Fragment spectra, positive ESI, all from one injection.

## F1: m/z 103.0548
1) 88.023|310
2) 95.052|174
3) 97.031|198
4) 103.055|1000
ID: Ion formula probably C8H7+. This scan alone may not settle the call. Retention time: 40 s.

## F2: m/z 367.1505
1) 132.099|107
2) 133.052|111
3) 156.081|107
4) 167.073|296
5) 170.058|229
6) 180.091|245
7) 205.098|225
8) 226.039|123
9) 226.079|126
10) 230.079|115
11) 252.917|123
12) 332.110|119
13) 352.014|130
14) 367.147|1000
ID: Losses from the precursor: C6H10O5 to 205.098. Retention time: 41 s.

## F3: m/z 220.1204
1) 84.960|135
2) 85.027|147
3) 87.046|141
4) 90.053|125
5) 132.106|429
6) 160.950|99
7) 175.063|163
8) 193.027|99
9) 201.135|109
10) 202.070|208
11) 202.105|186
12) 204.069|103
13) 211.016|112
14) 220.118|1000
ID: Ion formula probably C9H18NO5+. This scan alone may not settle the call. Retention time: 46 s.

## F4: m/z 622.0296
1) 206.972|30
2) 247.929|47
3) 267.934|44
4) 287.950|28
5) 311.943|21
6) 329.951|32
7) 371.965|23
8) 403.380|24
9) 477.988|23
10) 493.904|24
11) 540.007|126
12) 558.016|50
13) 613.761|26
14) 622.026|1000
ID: Losses from the precursor: CH2O2 + H2O to 558.016. Retention time: 73 s.

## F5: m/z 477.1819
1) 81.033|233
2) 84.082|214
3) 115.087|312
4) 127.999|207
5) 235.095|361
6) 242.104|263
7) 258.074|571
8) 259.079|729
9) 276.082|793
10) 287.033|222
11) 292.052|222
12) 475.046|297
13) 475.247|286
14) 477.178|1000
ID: Small ions: 115.087 C5H11N2O+, 84.082 C5H10N+. Retention time: 95 s.

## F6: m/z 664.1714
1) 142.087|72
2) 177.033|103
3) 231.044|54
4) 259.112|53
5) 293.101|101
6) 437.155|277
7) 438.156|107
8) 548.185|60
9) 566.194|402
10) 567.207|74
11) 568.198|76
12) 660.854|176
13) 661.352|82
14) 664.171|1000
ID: Losses from the precursor: H3PO4 to 566.194. Retention time: 98 s.

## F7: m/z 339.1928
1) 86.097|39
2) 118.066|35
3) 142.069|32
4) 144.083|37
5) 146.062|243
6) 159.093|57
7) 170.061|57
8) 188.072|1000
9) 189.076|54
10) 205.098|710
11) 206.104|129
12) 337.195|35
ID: Not annotated. Retention time: 100 s.

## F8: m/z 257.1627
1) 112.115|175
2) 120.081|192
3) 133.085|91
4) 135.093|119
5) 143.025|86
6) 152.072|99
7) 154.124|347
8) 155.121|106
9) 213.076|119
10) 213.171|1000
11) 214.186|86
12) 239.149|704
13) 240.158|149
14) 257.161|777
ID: Small ions: 155.121 C8H15N2O+, 112.115 C7H14N+. Retention time: 102 s.

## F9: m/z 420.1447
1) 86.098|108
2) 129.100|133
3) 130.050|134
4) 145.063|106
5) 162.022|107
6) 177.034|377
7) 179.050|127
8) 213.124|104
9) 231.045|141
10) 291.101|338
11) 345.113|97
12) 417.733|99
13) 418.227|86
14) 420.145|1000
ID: Losses from the precursor: C2H5NO2 to 345.113, C5H7NO3 to 291.101. Small ions: 86.098 C5H12N+. Retention time: 103 s.

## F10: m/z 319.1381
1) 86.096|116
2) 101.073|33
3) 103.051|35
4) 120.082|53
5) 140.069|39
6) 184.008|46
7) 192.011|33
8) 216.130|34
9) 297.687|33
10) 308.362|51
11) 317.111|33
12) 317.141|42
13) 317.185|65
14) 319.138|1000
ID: Small ions: 86.096 C5H12N+. Retention time: 105 s.

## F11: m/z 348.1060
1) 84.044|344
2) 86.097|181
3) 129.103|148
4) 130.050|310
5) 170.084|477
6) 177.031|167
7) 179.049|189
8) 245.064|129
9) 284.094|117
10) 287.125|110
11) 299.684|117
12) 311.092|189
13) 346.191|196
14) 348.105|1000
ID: Small ions: 86.097 C5H12N+. Formula candidates: C10H23NO10P+ (68% of fragment height). Retention time: 107 s.

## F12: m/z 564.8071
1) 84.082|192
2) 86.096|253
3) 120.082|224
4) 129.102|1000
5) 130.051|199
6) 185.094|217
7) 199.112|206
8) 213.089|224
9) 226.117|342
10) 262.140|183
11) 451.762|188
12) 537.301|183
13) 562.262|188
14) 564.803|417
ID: Small ions: 120.082 C8H10N+, 86.096 C5H12N+, 84.082 C5H10N+. Retention time: 115 s.

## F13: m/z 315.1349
1) 99.083|53 "C6H11O+"
2) 105.035|60 "C7H5O+"
3) 120.081|133 "C8H10N+"
4) 136.073|48
5) 146.060|92 "C9H8NO+"
6) 149.060|72 "C9H9O2+"
7) 165.072|59 "C13H9+"
8) 170.081|112 "C8H12NO3+"
9) 236.026|49
10) 269.129|63 "C16H17N2O2+"
11) 271.151|68
12) 273.124|47 "C15H17N2O3+"
13) 296.127|63
14) 315.134|1000 "precursor"
ID: Ion formula probably C17H19N2O4+. Confidence 0.59. Retention time: 123 s.

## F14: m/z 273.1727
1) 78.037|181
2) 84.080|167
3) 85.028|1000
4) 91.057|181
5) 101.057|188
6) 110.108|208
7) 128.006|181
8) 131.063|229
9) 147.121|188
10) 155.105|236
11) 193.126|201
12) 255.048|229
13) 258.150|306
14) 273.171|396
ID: Small ions: 84.080 C5H10N+. Formula candidates: C15H21N4O+ (45% of fragment height). Retention time: 134 s.

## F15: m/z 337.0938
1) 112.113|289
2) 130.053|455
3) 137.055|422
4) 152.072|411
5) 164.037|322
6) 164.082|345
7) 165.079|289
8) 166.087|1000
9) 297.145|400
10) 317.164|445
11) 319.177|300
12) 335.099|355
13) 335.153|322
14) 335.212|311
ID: Small ions: 112.113 C7H14N+. Retention time: 136 s.

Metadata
Acquired on: maXis
This injection: run type: pooled QC
Dataset: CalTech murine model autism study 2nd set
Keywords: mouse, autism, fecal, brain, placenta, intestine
